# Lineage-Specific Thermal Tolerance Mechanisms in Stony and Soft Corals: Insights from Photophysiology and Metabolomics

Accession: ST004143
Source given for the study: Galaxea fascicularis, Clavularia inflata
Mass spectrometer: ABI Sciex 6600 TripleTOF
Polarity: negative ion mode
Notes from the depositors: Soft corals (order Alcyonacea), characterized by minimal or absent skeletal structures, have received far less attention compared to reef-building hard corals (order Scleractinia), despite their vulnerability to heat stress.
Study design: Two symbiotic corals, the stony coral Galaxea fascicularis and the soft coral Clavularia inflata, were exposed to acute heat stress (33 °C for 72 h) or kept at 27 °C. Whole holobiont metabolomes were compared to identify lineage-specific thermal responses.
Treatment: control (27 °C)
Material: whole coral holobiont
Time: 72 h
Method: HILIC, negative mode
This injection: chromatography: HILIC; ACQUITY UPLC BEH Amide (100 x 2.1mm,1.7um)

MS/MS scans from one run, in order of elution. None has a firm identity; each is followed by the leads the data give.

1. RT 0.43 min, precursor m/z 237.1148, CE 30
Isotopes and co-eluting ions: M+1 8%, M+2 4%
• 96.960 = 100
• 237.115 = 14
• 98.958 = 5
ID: Likely formula C10H22O4S ([M-H]-, ion C10H21O4S-). A better scan would help confirm this. (p = 0.82).
Peaks:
  96.960: HO4S- loss of C10H20
  237.115: precursor
Ranked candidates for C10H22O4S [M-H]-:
  0.14 decyl hydrogen sulfate, CCCCCCCCCCOS(=O)(=O)O
  0.05 3-ethyloctyl hydrogen sulfate, CCCCCC(CC)CCOS(=O)(=O)O
  0.05 decan-2-yl hydrogen sulfate, CCCCCCCCC(C)OS(=O)(=O)O
  0.76 none of these

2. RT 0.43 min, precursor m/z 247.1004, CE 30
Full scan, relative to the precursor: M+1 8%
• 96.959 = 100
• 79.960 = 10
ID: Best ion formula, uncertain: C11H19O4S-. (p = 0.52).
Peaks:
  96.959: HO4S- loss of C11H18

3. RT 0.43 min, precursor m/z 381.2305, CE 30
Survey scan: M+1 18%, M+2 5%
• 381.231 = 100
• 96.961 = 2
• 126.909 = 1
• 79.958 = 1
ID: Likely formula C16H34O4S ([M+CH3COO]-, ion C18H37O6S-). Another ion of the same compound would help confirm this. (p = 0.84).
Peaks:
  96.961: HO4S-
  381.231: precursor
